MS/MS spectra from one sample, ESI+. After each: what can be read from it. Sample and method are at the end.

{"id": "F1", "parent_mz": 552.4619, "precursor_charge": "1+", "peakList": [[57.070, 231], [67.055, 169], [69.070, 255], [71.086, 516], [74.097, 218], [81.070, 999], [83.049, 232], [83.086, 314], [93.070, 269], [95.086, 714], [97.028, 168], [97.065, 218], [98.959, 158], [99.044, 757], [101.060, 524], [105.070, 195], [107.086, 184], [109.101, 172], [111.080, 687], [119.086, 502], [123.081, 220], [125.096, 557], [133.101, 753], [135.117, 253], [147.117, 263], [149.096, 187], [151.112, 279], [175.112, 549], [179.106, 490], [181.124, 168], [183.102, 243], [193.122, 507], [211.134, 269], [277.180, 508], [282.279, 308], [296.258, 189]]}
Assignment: Candidate ion formulas, none certain: C33H62NO5+ (score 0.81, explains 100%). Under C33H62NO5+: fragments: 296.258 C18H34NO2+, 282.279 C18H36NO+, 277.180 C17H25O3+, 211.134 C12H19O3+, 193.122 C12H17O2+, 183.102 C10H15O3+, 181.124 C11H17O2+, 179.106 C11H15O2+, 175.112 C12H15O+, 151.112 C10H15O+, 149.096 C10H13O+, 147.117 C11H15+, 135.117 C10H15+, 119.086 C9H11+, 111.080 C7H11O+, 109.101 C8H13+, 107.086 C8H11+, 105.070 C8H9+, 101.060 C5H9O2+, 99.044 C5H7O2+, 97.065 C6H9O+, 97.028 C5H5O2+, 95.086 C7H11+, 93.070 C7H9+, 83.086 C6H11+, 83.049 C5H7O+, 81.070 C6H9+, 71.086 C5H11+, 69.070 C5H9+, 67.055 C5H7+, 57.070 C4H9+. Eluted at 389 s.

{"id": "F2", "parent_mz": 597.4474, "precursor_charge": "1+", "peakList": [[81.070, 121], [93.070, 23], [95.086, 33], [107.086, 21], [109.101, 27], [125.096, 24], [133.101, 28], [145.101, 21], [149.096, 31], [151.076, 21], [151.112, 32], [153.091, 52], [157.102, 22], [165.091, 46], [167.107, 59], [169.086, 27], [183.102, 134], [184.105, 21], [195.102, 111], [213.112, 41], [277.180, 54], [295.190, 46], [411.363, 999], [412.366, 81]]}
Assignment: By mass alone: 81.070 C6H9+. Candidate ion formulas, none certain: C38H61O5+ (score 0.11, explains 94%). Eluted at 390 s.

{"id": "F3", "parent_mz": 626.5000, "precursor_charge": "1+", "peakList": [[57.034, 573, "C3H5O+"], [57.070, 311, "C4H9+"], [59.050, 154, "C3H7O+"], [71.086, 166, "C5H11+"], [81.070, 679, "C6H9+"], [83.086, 156, "C6H11+"], [93.070, 306, "C7H9+"], [95.086, 606, "C7H11+"], [97.065, 271, "C6H9O+"], [99.044, 583, "C5H7O2+"], [101.060, 323, "C5H9O2+"], [107.086, 288, "C8H11+"], [109.065, 394, "C7H9O+"], [109.101, 514, "C8H13+"], [111.081, 608, "C7H11O+"], [119.086, 280, "C9H11+"], [121.101, 377], [123.081, 355], [125.097, 235], [133.101, 320], [135.117, 152, "C10H15+"], [137.096, 511, "C9H13O+"], [145.101, 280, "C11H13+"], [147.117, 301, "C11H15+"], [149.096, 804, "C10H13O+"], [151.112, 440, "C10H15O+"], [153.091, 294, "C9H13O2+"], [163.112, 289, "C11H15O+"], [165.091, 327, "C10H13O2+"], [167.107, 812, "C10H15O2+"], [183.102, 758, "C10H15O3+"], [195.102, 558, "C11H15O3+"], [229.108, 340, "C11H17O5+"], [275.164, 381, "C17H23O3+"], [293.175, 999, "C17H25O4+"], [591.465, 288, "C36H63O6+ (loss of H2O + NH3)"]]}
Assignment: Ion formula probably C36H68NO7+. Confidence 0.67. Eluted at 390 s.

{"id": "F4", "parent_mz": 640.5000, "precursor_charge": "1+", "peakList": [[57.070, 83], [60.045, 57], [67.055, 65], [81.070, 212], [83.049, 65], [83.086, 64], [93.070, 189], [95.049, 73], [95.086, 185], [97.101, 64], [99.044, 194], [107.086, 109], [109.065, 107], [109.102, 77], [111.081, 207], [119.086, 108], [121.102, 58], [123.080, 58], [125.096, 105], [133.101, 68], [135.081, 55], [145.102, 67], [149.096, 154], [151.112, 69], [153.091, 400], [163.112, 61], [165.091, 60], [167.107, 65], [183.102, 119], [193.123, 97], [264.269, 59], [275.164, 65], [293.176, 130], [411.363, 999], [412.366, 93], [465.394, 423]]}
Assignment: By mass alone: 145.102 C11H13+, 119.086 C9H11+, 109.102 C8H13+, 107.086 C8H11+, 97.101 C7H13+, 95.086 C7H11+, 93.070 C7H9+, 83.086 C6H11+, 81.070 C6H9+, 67.055 C5H7+, 60.045 C2H6NO+, 57.070 C4H9+. Eluted at 390 s.

{"id": "F5", "parent_mz": 570.4759, "precursor_charge": "1+", "peakList": [[55.055, 64, "C4H7+"], [57.034, 58, "C3H5O+"], [57.070, 90, "C4H9+"], [71.086, 70, "C5H11+"], [79.055, 85, "C6H7+"], [81.070, 738, "C6H9+"], [83.049, 112, "C5H7O+"], [85.101, 56, "C6H13+"], [93.070, 76, "C7H9+"], [95.049, 61, "C6H7O+"], [95.086, 138, "C7H11+"], [97.065, 70, "C6H9O+"], [99.044, 164, "C5H7O2+"], [101.060, 280, "C5H9O2+"], [107.086, 97, "C8H11+"], [109.065, 93, "C7H9O+"], [109.101, 112, "C8H13+"], [111.081, 260, "C7H11O+"], [119.086, 61, "C9H11+"], [121.101, 112], [123.117, 57, "C9H15+"], [129.055, 136, "C6H9O3+"], [131.086, 79, "C10H11+"], [135.117, 62, "C10H15+"], [139.076, 61, "C8H11O2+"], [145.101, 85, "C11H13+"], [149.096, 223, "C10H13O+"], [151.111, 121, "C10H15O+"], [163.112, 238, "C11H15O+"], [167.107, 510, "C10H15O2+"], [173.097, 55, "C12H13O+"], [181.123, 64, "C11H17O2+"], [191.107, 382, "C12H15O2+"], [209.118, 999, "C12H17O3+"], [227.128, 174, "C12H19O4+"], [535.435, 159, "C33H59O5+ (loss of H2O + NH3)"]]}
Assignment: Ion formula probably C33H64NO6+. This ion alone may not settle the call. Confidence 0.65. Eluted at 391 s.

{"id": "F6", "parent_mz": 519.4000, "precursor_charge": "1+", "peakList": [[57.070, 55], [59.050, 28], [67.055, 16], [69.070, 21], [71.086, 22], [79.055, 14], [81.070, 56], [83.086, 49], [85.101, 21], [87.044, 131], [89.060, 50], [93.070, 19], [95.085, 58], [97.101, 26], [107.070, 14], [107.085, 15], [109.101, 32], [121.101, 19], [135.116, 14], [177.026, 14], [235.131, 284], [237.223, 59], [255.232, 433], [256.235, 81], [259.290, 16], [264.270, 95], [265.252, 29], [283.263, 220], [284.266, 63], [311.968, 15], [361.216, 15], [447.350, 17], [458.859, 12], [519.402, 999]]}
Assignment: By mass alone: 109.101 C8H13+, 97.101 C7H13+, 95.085 C7H11+, 89.060 C4H9O2+, 87.044 C4H7O2+, 83.086 C6H11+, 81.070 C6H9+, 71.086 C5H11+, 59.050 C3H7O+, 57.070 C4H9+. Eluted at 391 s.

{"id": "F7", "parent_mz": 470.4005, "precursor_charge": "1+", "peakList": [[57.070, 186, "C4H9+"], [69.070, 184, "C5H9+"], [71.086, 215, "C5H11+"], [81.070, 207, "C6H9+"], [83.086, 164, "C6H11+"], [85.101, 215, "C6H13+"], [93.070, 50, "C7H9+"], [95.086, 245, "C7H11+"], [97.101, 194, "C7H13+"], [107.086, 106, "C8H11+"], [109.101, 195, "C8H13+"], [111.117, 149, "C8H15+"], [123.080, 106], [123.117, 157, "C9H15+"], [135.117, 95, "C10H15+"], [145.102, 52, "C11H13+"], [147.117, 97, "C11H15+"], [149.133, 72, "C11H17+"], [157.101, 89, "C12H13+"], [159.117, 119, "C12H15+"], [161.133, 86, "C12H17+"], [175.112, 162, "C12H15O+"], [185.133, 51, "C14H17+"], [199.149, 86, "C15H19+"], [203.144, 90, "C14H19O+"], [213.164, 49, "C16H21+"], [217.160, 114, "C15H21O+"], [229.158, 82, "C16H21O+"], [243.175, 51, "C17H23O+"], [257.191, 88, "C18H25O+"], [271.206, 116, "C19H27O+"], [357.316, 85, "C25H41O+"], [393.349, 92, "C29H45+ (loss of C2H7NO2)"], [411.363, 606, "C29H47O+ (loss of C2H5NO)"], [429.373, 999, "C29H49O2+ (loss of C2H3N)"], [430.375, 106]]}
Assignment: Ion formula probably C31H52NO2+. This ion alone may not settle the call. Confidence 0.72. Eluted at 392 s.

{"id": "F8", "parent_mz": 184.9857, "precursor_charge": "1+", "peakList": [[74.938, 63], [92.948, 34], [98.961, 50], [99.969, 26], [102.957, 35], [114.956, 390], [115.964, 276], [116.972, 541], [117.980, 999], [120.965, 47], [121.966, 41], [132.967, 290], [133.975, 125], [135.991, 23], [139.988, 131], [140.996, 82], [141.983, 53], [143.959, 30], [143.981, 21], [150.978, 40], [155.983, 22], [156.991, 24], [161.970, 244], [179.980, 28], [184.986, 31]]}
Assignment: Reads as inorganic or metal-containing ion. Confidence 0.80. Eluted at 392 s.

{"id": "F9", "parent_mz": 652.5149, "precursor_charge": "1+", "peakList": [[74.097, 175], [81.070, 298, "C6H9+"], [93.070, 224, "C7H9+"], [95.086, 280, "C7H11+"], [99.044, 223, "C5H7O2+"], [107.086, 304, "C8H11+"], [109.065, 233, "C7H9O+"], [109.101, 208, "C8H13+"], [111.081, 314, "C7H11O+"], [119.085, 273, "C9H11+"], [121.102, 182], [125.060, 148, "C7H9O2+"], [125.097, 322], [133.101, 259], [135.117, 186, "C10H15+"], [139.076, 405, "C8H11O2+"], [141.091, 493, "C8H13O2+"], [145.101, 217, "C11H13+"], [149.096, 292, "C10H13O+"], [151.112, 618, "C10H15O+"], [153.091, 999, "C9H13O2+"], [163.112, 161, "C11H15O+"], [165.092, 159, "C10H13O2+"], [167.106, 245, "C10H15O2+"], [183.102, 348, "C10H15O3+"], [195.102, 191, "C11H15O3+"], [205.122, 181, "C13H17O2+"], [209.118, 504, "C12H17O3+"], [223.133, 439, "C13H19O3+"], [261.148, 153, "C16H21O3+"], [267.159, 415, "C15H23O4+"], [279.159, 450, "C16H23O4+"], [297.170, 472, "C16H25O5+"], [343.228, 244, "C22H31O3+"], [361.238, 752], [379.248, 215, "C22H35O5+"]]}
Assignment: Ion C38H70NO7+, likely [M+NH4]+ of C38H66O7; structure open. Confidence 0.72. Eluted at 392 s.

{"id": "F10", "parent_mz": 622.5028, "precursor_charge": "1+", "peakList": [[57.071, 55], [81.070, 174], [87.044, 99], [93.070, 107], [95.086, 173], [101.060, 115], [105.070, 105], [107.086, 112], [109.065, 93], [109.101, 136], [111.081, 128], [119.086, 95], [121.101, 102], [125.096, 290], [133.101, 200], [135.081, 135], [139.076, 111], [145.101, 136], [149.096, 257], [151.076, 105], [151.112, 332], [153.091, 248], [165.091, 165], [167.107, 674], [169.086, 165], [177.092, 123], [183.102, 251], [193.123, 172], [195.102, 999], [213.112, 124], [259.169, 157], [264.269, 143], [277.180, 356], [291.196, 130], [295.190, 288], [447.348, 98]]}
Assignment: Candidate ion formulas, none certain: C37H68NO6+ (score 0.62, explains 100%). The first would be C37H64O6 as [M+NH4]+. Under C37H68NO6+: main product ions: 447.348 C28H47O4+, 295.190 C17H27O4+, 291.196 C18H27O3+, 277.180 C17H25O3+, 264.269 C18H34N+, 259.169 C17H23O2+, 213.112 C11H17O4+, 195.102 C11H15O3+, 193.123 C12H17O2+, 183.102 C10H15O3+, 177.092 C11H13O2+, 169.086 C9H13O3+, 167.107 C10H15O2+, 165.091 C10H13O2+, 153.091 C9H13O2+, 151.112 C10H15O+, 151.076 C9H11O2+, 149.096 C10H13O+, 145.101 C11H13+, 139.076 C8H11O2+, 135.081 C9H11O+, 119.086 C9H11+, 111.081 C7H11O+, 109.101 C8H13+, 109.065 C7H9O+, 107.086 C8H11+, 105.070 C8H9+, 101.060 C5H9O2+, 95.086 C7H11+, 93.070 C7H9+, 87.044 C4H7O2+, 81.070 C6H9+, 57.071 C4H9+. Eluted at 392 s.

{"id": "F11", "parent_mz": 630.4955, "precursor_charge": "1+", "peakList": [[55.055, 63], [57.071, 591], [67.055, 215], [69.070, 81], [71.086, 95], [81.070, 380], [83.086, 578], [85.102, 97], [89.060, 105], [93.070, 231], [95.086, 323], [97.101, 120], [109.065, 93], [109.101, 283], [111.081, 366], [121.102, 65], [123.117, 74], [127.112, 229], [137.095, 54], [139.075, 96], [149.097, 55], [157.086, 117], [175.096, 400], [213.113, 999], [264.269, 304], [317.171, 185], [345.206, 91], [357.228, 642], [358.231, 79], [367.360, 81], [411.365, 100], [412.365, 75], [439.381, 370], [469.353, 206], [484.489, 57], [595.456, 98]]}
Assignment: By mass alone: 149.097 C10H13O+, 123.117 C9H15+, 109.101 C8H13+, 97.101 C7H13+, 95.086 C7H11+, 93.070 C7H9+, 89.060 C4H9O2+, 85.102 C6H13+, 83.086 C6H11+, 81.070 C6H9+, 71.086 C5H11+, 69.070 C5H9+, 67.055 C5H7+, 57.071 C4H9+, 55.055 C4H7+. Candidate ion formulas, none certain: C35H68NO8+ (score 0.44, explains 93%). Eluted at 393 s.

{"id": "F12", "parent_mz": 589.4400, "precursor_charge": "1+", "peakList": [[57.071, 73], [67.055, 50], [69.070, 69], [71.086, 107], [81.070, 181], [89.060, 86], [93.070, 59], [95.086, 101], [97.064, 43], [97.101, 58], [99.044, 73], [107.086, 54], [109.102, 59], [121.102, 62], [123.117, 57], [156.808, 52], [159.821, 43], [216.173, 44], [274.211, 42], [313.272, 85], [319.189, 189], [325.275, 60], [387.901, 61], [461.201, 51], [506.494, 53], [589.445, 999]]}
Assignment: By mass alone: 123.117 C9H15+, 109.102 C8H13+, 107.086 C8H11+, 97.101 C7H13+, 95.086 C7H11+, 93.070 C7H9+, 89.060 C4H9O2+, 81.070 C6H9+, 71.086 C5H11+, 69.070 C5H9+, 67.055 C5H7+, 57.071 C4H9+. Commonly read as 89.060 (polyethylene glycol unit), though other structures fit. Eluted at 393 s.

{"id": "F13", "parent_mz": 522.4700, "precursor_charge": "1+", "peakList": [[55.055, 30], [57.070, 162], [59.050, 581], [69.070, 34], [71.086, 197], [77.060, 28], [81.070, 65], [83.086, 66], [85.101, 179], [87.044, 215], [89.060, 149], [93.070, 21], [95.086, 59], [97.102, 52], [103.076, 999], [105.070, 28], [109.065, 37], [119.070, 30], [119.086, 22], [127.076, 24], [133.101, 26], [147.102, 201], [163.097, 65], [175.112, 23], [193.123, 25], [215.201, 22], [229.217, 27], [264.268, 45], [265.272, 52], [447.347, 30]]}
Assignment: By mass alone: 97.102 C7H13+, 95.086 C7H11+, 89.060 C4H9O2+, 87.044 C4H7O2+, 85.101 C6H13+, 83.086 C6H11+, 81.070 C6H9+, 71.086 C5H11+, 59.050 C3H7O+, 57.070 C4H9+. Eluted at 393 s.

{"id": "F14", "parent_mz": 716.5687, "precursor_charge": "1+", "peakList": [[56.050, 20], [57.070, 22], [67.055, 23], [81.070, 34], [82.065, 29], [83.086, 22], [95.086, 37], [97.101, 23], [121.101, 21], [252.269, 178, "C17H34N+"], [264.269, 999, "C18H34N+"], [265.273, 58], [272.259, 30], [282.279, 68, "C18H36NO+"], [506.494, 34], [518.494, 130, "C34H64NO2+"], [520.509, 25], [536.504, 64, "C34H66NO3+"]]}
Assignment: Likely the lipid HexCer 34:1;O3 (C40H77NO9, [M+H]+). Confidence 0.73. Eluted at 394 s.

{"id": "F15", "parent_mz": 738.5500, "precursor_charge": "1+", "peakList": [[57.071, 52, "C4H9+"], [59.050, 583, "C3H7O+"], [67.055, 64, "C5H7+"], [69.034, 50, "C4H5O+"], [69.070, 89, "C5H9+"], [71.086, 77, "C5H11+"], [74.097, 47, "C4H12N+"], [81.070, 179, "C6H9+"], [87.044, 694, "C4H7O2+"], [93.070, 100, "C7H9+"], [95.049, 81, "C6H7O+"], [95.086, 193, "C7H11+"], [99.044, 295, "C5H7O2+"], [107.086, 106, "C8H11+"], [109.065, 92, "C7H9O+"], [109.101, 68, "C8H13+"], [117.091, 97, "C6H13O2+"], [119.086, 70, "C9H11+"], [133.101, 100], [135.117, 58, "C10H15+"], [137.096, 64, "C9H13O+"], [145.101, 81, "C11H13+"], [149.096, 99, "C10H13O+"], [151.111, 173, "C10H15O+"], [156.881, 47], [161.098, 68], [161.132, 43, "C12H17+"], [183.102, 67, "C10H15O3+"], [255.071, 44, "C8H15O9+"], [345.894, 49], [358.062, 49], [447.349, 89], [628.568, 62], [738.550, 999, "precursor"]]}
Assignment: Likely the lipid HexCer 34:1;O3 (C40H77NO9, [M+Na]+). This ion alone may not settle the call. Confidence 0.81. Eluted at 395 s.

{"id": "F16", "parent_mz": 644.5100, "precursor_charge": "1+", "peakList": [[55.055, 47, "C4H7+"], [57.071, 568, "C4H9+"], [59.050, 96, "C3H7O+"], [67.055, 137, "C5H7+"], [69.070, 103, "C5H9+"], [71.086, 146, "C5H11+"], [73.029, 102, "C3H5O2+"], [81.070, 200, "C6H9+"], [83.086, 186, "C6H11+"], [85.101, 95, "C6H13+"], [87.044, 88, "C4H7O2+"], [93.070, 36], [95.086, 194, "C7H11+"], [97.101, 350, "C7H13+"], [107.086, 130, "C8H11+"], [109.101, 234, "C8H13+"], [123.117, 38], [125.096, 388], [127.112, 298, "C8H15O+"], [133.101, 32], [135.080, 35], [145.101, 41, "C11H13+"], [153.091, 42, "C9H13O2+"], [171.102, 41, "C9H15O3+"], [181.122, 29], [189.112, 371, "C9H17O4+"], [227.128, 999, "C12H19O4+"], [313.275, 31], [333.170, 44, "C19H25O5+"], [371.244, 455, "C20H35O6+"], [395.367, 93], [396.373, 31], [411.363, 33], [439.379, 431, "C27H51O4+"], [483.369, 365, "C28H51O6+"], [609.477, 34]]}
Assignment: Ion C36H70NO8+, likely [M+NH4]+ of C36H66O8; structure open. Class: Glycerolipids. Confidence 1.00. Eluted at 396 s.

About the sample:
Species: Homo sapiens
Acquired on: Q Exactive
Preparation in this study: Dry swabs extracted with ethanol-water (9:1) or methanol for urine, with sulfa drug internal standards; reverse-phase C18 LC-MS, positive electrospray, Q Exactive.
This injection: clinical group: healthy; method: C18 positive ESI, Q Exactive; extract: ethanol-water (9:1); material: vagina
Project: Amerindians UrbanizationGradient
Tags: feces, urine, skin, urban
